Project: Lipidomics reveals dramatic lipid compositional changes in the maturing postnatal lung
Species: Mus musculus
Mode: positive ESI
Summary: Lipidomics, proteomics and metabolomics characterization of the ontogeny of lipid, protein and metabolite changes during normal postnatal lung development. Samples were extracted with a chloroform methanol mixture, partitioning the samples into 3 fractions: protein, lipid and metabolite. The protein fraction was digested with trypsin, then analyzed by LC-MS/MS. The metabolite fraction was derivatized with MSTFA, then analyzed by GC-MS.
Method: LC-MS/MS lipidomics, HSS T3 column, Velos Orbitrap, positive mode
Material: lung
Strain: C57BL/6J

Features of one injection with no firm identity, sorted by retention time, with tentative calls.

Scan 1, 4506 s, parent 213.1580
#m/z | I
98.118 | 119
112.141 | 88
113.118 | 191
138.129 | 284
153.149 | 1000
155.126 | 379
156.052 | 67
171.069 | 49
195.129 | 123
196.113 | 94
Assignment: C11H21N2O2+; most likely C11H20N2O2 as [M+H]+. No structure assigned. Confidence 0.73.

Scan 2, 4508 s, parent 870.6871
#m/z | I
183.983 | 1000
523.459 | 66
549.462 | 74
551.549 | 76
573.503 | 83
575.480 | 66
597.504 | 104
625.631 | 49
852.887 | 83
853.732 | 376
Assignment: Ion formula probably C50H97NO8P+. Some main peaks are unassigned, so the spectrum may be mixed.

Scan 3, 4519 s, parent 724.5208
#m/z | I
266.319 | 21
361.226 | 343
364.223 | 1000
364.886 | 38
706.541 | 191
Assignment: The ion is C41H75NO7P+. Likely class: Glycerophospholipids. A better scan would help confirm this. Confidence 0.98.

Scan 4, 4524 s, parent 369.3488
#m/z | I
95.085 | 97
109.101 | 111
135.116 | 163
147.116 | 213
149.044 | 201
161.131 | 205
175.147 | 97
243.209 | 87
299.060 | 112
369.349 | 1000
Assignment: Small ions: 161.131 C12H17+, 147.116 C11H15+, 135.116 C10H15+, 109.101 C8H13+, 95.085 C7H11+.

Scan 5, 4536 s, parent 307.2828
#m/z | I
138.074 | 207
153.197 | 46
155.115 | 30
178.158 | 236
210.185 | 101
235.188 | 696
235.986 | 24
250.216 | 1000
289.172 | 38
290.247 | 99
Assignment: The ion is C18H35N4+. A better scan would help confirm this.

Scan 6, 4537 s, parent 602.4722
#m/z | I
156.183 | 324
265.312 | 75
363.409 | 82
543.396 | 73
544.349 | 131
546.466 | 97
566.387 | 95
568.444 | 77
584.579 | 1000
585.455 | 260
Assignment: Ion formula probably C37H64NO5+. A better scan would help confirm this.

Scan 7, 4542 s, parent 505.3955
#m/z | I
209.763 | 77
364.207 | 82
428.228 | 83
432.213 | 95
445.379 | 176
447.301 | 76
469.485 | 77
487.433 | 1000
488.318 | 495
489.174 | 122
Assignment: Ion formula probably C30H53N2O4+. A better scan would help confirm this. Some main peaks are unassigned, so the spectrum may be mixed.

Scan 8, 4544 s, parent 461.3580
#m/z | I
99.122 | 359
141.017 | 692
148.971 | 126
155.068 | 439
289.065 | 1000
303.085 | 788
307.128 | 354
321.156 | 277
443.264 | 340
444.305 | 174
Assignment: The ion is C29H49O4+. A better scan would help confirm this. Some main peaks are unassigned, so the spectrum may be mixed.

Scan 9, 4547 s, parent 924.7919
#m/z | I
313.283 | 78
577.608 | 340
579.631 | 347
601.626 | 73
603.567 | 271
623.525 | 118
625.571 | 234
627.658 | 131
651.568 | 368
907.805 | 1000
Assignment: Ion formula probably C57H107NNaO6+. This ion alone may not settle the call.

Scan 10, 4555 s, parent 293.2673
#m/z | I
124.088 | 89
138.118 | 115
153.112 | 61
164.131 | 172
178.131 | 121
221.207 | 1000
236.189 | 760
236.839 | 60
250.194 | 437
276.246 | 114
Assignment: The ion is C17H33N4+. A better scan would help confirm this. Some main peaks are unassigned, so the spectrum may be mixed.

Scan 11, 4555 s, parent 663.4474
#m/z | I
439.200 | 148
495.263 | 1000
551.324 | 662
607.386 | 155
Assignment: Likely Tris(2,4-di-tert-butylphenyl)phosphate, CC(C)(C)c1ccc(OP(=O)(Oc2ccc(C(C)(C)C)cc2C(C)(C)C)Oc2ccc(C(C)(C)C)cc2C(C)(C)C)c(C(C)(C)C)c1 or a close isomer (C42H63O4P, [M+H]+). Likely class: Organic phosphoric acids and derivatives. Confidence 0.75.
Peak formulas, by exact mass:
  607.386 = C38H56O4P+ loss of C4H8
  551.324 = C34H48O4P+
  495.263 = C30H40O4P+
  439.200 = C26H32O4P+
Structure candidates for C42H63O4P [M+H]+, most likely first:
  Tris(2,4-di-tert-butylphenyl)phosphate, CC(C)(C)c1ccc(OP(=O)(Oc2ccc(C(C)(C)C)cc2C(C)(C)C)Oc2ccc(C(C)(C)C)cc2C(C)(C)C)c(C(C)(C)C)c1 (0.40)
  tris(3,5-ditert-butylphenyl) phosphate, CC(C)(C)c1cc(OP(=O)(Oc2cc(C(C)(C)C)cc(C(C)(C)C)c2)Oc2cc(C(C)(C)C)cc(C(C)(C)C)c2)cc(C(C)(C)C)c1 (0.04)
  something else (0.56)

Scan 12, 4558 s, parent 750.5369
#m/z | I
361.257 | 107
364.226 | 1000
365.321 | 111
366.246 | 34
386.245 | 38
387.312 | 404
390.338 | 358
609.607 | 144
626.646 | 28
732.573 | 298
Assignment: Likely the lipid PE 38:4 (C43H78NO8P, [M+H-H2O]+). Confidence 0.71.
Peak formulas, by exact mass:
  387.312 = C25H41NO2+•
  364.226 = C24H30NO2+

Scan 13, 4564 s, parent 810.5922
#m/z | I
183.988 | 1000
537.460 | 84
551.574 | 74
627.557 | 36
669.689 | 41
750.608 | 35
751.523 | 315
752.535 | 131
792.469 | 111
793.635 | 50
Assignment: Ion formula probably C46H85NO8P+. A better scan would help confirm this.

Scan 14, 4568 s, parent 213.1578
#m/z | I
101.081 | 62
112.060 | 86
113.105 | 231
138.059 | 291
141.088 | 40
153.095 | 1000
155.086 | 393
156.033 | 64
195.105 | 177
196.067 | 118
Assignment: Ion formula probably C11H21N2O2+. A better scan would help confirm this. Some main peaks are unassigned, so the spectrum may be mixed.

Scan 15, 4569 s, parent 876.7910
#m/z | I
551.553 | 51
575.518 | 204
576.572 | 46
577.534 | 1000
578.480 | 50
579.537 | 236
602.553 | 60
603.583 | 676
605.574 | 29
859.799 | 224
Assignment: The ion is C55H106NO6+. A better scan would help confirm this. Some main peaks are unassigned, so the spectrum may be mixed.
